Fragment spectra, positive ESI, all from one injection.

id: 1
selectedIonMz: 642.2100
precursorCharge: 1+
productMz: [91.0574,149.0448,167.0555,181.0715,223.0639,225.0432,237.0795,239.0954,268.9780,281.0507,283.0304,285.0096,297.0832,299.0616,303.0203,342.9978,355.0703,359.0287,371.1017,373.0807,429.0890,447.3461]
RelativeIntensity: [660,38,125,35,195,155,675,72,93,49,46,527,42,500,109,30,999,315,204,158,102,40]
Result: Likely siloxane background ion. Estimated probability 0.95. RT = 743 s

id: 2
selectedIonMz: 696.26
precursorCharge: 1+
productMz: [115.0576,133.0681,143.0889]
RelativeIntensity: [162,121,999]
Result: Likely siloxane background ion. A better scan would help confirm this. Estimated probability 0.70. RT = 744 s

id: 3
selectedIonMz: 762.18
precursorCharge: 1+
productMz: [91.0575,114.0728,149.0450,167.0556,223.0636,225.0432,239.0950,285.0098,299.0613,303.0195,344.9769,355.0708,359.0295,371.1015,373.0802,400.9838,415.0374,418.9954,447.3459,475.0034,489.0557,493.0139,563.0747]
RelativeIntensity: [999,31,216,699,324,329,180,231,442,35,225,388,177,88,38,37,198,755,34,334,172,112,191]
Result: Likely siloxane background ion. Estimated probability 0.95. RT = 723 s

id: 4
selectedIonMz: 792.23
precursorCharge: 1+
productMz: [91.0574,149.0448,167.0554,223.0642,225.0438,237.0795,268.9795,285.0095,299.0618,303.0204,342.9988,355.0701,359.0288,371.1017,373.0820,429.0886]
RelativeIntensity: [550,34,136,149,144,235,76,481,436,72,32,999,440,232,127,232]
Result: Likely siloxane background ion. Estimated probability 0.95. RT = 732 s

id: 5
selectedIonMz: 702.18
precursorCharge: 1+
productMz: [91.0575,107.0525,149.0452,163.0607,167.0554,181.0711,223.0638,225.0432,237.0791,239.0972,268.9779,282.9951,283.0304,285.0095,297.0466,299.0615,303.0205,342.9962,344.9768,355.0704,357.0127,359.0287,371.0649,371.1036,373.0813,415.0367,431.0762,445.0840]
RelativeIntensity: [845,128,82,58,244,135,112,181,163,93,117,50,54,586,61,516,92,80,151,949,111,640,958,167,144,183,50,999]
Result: Likely siloxane background ion. Estimated probability 0.95. RT = 749 s

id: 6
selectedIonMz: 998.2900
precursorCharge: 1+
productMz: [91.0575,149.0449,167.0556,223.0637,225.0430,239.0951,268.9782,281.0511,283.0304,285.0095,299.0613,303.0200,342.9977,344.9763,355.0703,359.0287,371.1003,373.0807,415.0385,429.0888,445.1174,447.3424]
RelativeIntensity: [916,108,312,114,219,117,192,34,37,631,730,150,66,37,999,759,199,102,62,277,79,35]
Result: Likely siloxane background ion. Estimated probability 0.95. RT = 746 s

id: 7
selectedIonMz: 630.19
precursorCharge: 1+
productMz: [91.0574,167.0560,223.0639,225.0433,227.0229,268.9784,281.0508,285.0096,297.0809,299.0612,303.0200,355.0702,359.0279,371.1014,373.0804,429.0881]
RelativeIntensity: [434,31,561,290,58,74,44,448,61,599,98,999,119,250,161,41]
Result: Likely siloxane background ion. Estimated probability 0.95. RT = 726 s

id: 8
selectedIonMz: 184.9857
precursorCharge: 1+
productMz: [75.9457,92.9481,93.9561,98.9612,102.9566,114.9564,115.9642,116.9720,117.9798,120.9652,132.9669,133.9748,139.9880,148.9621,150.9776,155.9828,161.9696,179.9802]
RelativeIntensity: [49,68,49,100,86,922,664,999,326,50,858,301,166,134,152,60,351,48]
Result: Likely inorganic or metal-containing ion. Estimated probability 0.80. RT = 726 s

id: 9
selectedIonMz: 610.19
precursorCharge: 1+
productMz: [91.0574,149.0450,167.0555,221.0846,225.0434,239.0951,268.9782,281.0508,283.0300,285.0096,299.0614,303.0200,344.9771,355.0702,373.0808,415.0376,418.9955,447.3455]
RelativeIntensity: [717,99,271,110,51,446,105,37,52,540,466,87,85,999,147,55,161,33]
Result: Likely siloxane background ion. Estimated probability 0.95. RT = 728 s

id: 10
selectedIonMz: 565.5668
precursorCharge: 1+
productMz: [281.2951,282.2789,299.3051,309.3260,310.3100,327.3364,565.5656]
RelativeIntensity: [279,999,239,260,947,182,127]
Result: Unassigned. RT = 734 s

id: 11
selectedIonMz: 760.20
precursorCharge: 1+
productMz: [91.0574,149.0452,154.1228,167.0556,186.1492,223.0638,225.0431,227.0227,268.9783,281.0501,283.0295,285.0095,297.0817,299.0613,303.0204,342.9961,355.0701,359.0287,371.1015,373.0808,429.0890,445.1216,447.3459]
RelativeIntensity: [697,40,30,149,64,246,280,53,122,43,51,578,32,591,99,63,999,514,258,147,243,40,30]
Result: Likely siloxane background ion. Estimated probability 0.95. RT = 766 s

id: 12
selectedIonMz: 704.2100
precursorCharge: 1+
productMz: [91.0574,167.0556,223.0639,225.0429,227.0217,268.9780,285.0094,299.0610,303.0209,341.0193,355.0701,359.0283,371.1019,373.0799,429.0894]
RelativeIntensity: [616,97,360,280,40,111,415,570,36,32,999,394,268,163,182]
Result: Likely siloxane background ion. Estimated probability 0.95. RT = 773 s

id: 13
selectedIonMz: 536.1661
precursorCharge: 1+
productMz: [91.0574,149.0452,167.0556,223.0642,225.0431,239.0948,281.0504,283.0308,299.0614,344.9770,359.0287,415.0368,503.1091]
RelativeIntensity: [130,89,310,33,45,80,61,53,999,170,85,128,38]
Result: Likely siloxane background ion. Estimated probability 0.95. RT = 724 s

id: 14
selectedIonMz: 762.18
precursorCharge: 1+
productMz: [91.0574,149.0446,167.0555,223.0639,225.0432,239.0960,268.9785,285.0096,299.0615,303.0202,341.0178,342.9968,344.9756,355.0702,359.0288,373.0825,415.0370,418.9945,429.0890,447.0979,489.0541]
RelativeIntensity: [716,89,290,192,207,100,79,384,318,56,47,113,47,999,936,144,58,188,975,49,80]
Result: Likely siloxane background ion. Estimated probability 0.95. RT = 746 s

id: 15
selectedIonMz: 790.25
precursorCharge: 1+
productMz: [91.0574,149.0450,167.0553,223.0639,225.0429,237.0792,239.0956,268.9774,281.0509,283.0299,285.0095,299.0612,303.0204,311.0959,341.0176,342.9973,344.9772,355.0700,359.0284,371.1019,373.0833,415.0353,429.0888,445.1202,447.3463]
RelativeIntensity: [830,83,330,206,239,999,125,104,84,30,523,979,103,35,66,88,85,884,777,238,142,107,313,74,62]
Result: Likely siloxane background ion. Estimated probability 0.95. RT = 772 s

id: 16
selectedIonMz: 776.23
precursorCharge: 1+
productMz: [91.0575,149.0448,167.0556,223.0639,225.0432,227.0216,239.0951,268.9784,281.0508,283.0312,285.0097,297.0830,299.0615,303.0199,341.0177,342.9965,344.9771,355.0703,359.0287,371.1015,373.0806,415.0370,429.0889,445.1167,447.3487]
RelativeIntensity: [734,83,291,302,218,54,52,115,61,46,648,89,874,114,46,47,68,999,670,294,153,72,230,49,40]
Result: Likely siloxane background ion. Estimated probability 0.95. RT = 761 s

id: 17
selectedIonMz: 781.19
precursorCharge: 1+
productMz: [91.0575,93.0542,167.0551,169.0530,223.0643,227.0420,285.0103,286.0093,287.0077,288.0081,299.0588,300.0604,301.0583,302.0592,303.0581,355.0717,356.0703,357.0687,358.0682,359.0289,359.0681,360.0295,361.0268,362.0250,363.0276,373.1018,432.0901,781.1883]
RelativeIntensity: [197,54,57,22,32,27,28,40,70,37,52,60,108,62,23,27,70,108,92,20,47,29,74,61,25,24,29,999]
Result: By mass alone: 93.0542 C3H9O3+. RT = 759 s

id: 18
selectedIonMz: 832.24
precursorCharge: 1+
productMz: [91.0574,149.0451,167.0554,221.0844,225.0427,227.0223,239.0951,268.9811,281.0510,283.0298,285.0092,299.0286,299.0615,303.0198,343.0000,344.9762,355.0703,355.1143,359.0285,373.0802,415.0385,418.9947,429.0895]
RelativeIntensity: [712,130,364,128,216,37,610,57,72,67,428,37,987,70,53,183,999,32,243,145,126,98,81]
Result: Likely siloxane background ion. Estimated probability 0.95. RT = 741 s

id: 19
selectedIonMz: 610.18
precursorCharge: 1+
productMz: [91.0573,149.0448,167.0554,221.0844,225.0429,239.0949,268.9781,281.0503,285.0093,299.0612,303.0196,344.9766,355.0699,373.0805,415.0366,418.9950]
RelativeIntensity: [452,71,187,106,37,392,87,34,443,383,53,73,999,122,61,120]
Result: Likely siloxane background ion. Estimated probability 0.95. RT = 733 s

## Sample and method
Source given for the study: environmental samples
Instrument: Q Exactive
Preparation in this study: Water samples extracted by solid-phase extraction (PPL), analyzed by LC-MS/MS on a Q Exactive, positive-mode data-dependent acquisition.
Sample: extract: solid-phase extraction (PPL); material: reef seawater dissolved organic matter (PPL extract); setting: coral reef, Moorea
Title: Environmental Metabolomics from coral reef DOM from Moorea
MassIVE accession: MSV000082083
